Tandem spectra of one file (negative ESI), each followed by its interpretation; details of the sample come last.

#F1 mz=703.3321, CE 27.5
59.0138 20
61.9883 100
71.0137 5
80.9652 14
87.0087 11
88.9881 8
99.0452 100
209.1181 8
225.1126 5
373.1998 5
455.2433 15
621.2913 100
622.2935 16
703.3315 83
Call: Fragments with one fitting formula: 99.0452 C5H7O2-, 87.0087 C3H3O3-, 59.0138 C2H3O2-.

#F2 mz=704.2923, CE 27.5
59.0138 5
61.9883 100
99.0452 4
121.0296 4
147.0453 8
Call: Fragments with one fitting formula: 59.0138 C2H3O2-. Candidate ion formulas, none certain: C28H51NO17P-, score 0.21.

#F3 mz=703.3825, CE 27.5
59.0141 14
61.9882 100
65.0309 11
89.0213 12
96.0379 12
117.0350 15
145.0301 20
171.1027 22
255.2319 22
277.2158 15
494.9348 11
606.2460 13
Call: Fragments with one fitting formula: 171.1027 C9H15O3-, 59.0141 C2H3O2-.

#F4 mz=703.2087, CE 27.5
57.0345 69 C3H5O-
59.0138 59 C2H3O2-
99.0451 59 C5H7O2-
101.0244 29 C4H5O3-
115.0037 19 C4H3O4-
125.0244 22 C6H5O3-
161.0244 22 C9H5O3-
177.0192 27 C9H5O4-
221.1028 25 C9H17O6-
233.0453 19 C12H9O5-
263.1133 14
277.0352 47 C13H9O7-
319.0454 20
365.1449 100
Call: Best ion formula, uncertain: C30H39O19-. Estimated probability 0.60.

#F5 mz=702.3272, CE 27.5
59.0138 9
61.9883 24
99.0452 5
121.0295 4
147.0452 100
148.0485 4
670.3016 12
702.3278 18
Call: Precursor loses CH4O to 670.3016. Fragments with one fitting formula: 59.0138 C2H3O2-.

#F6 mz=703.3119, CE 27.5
59.0138 6 C2H3O2-
61.9883 15
99.0452 22 C5H7O2-
121.0295 100 C7H5O2-
147.0452 7 C9H7O2-
429.2290 4
561.2475 5
579.2601 6 C33H39O9- (C7H8O2 lost)
621.2702 52 C35H41O10- (C5H6O lost)
622.2739 8
703.3121 20 C40H47O11- (precursor)
Call: Best ion formula, uncertain: C40H47O11-. Estimated probability 0.64.

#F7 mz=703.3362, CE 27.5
79.9573 5
96.9601 74 HO4S-
289.1115 100 C13H21O5S-
290.1149 7
Call: Best ion formula, uncertain: C34H55O13S-. Estimated probability 0.51.
Ranked candidates for C34H56O13S [M-H]-: 28% COC1(C2C=C3C(O)CC4(O)C(CCC5(C)C(C(C)C=CC(CO)C(C)C)C(O)C(OS(=O)(=O)O)C54)C3(C)CC2)OCC(O)C(O)C1O; 72% not listed

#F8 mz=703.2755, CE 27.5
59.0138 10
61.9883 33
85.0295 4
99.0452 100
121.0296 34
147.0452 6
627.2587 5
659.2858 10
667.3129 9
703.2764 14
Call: Precursor loses CO2 to 659.2858. Fragments with one fitting formula: 99.0452 C5H7O2-, 59.0138 C2H3O2-.

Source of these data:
Organism listed for the study: Melia azedarach
Acquired on: Q Exactive
Dataset: Reference metabolome of Melia azedarach, several tissues, redundant spectra removed
